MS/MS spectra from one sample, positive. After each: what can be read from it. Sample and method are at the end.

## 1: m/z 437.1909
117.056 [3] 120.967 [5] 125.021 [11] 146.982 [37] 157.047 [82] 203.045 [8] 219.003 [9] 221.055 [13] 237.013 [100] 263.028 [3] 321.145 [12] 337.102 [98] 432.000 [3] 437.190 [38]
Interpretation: Tentative formulas, best first: C17H35NaO9P+ (score 0.74, explains 84%). If right, neutral C17H35O9P, [M+Na]+. If C17H35NaO9P+: peaks explained: 337.102 C11H23NaO8P+, 237.013 C5H11NaO7P+, 157.047 C5H10NaO4+, 146.982 C2H5NaO4P+. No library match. RT = 15.9 min

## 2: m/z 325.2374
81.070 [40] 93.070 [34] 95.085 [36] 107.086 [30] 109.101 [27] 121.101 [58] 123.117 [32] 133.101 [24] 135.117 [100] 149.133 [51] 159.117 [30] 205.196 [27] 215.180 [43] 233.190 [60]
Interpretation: Fragments: 233.190 C16H25O+, 135.117 C10H15+, 121.101 C9H13+. Probably MG 16:3, C19H32O4, as [M+H]+. RT = 16.2 min

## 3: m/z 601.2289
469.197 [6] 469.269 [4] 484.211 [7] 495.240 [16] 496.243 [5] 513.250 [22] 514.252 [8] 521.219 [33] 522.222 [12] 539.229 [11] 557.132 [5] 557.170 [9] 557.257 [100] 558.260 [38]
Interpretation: Tentative composition C32H33N4O8+. A better scan would help confirm this. Some main peaks are unassigned, so the spectrum may be mixed. RT = 16.1 min

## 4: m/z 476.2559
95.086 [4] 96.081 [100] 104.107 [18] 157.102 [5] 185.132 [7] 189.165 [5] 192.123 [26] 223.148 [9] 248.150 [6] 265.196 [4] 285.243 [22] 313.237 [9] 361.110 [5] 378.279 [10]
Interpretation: Losses from the precursor: H3PO4 to 378.279. Low-mass fragments fit 104.107 C5H14NO+, 96.081 C6H10N+. Tentative formulas, best first: C26H39NO5P+ (score 0.27, explains 84%). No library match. RT = 16.0 min

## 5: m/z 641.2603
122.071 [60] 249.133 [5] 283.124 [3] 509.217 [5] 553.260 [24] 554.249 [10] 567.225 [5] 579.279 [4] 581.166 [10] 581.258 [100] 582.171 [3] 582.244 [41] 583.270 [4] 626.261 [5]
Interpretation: Tentative composition C35H37N4O8+. A better scan would help confirm this. RT = 16.1 min

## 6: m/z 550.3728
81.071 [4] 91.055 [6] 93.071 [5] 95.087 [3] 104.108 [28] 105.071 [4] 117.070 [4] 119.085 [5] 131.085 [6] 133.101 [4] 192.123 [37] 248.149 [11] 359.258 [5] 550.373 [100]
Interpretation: Tentative composition C31H52NO7+. RT = 16.4 min

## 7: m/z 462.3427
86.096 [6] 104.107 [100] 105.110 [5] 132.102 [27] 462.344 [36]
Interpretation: Main product ions: 132.102 C6H14NO2+, 104.107 C5H14NO+, 86.096 C5H12N+. Tentatively LDGCC 14:0, CCCCCCCCCCCCCC(=O)OCC(O)COC(OCC[N+](C)(C)C)C(=O)[O-] or a related isomer (C24H47NO7, [M+H]+). RT = 16.3 min.
Candidates for C24H47NO7 [M+H]+, with the chance of each: LDGCC 14:0, CCCCCCCCCCCCCC(=O)OCC(O)COC(OCC[N+](C)(C)C)C(=O)[O-], p=0.63; none of these, p=0.37

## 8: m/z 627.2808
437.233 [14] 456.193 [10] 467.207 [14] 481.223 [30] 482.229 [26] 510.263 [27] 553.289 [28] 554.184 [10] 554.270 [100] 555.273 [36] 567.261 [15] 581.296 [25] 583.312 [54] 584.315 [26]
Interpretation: Losses from the precursor: C6H10O4 to 481.223. Tentative composition C35H39N4O7+. A better scan would help confirm this. RT = 16.1 min

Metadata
Source given for the study: environmental samples
Acquired on: Q Exactive
Preparation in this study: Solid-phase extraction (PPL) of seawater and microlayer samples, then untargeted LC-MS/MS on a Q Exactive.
Material: total organic matter
Extract: solid-phase extraction (PPL)
Setting: seaspray mesocosm
Title: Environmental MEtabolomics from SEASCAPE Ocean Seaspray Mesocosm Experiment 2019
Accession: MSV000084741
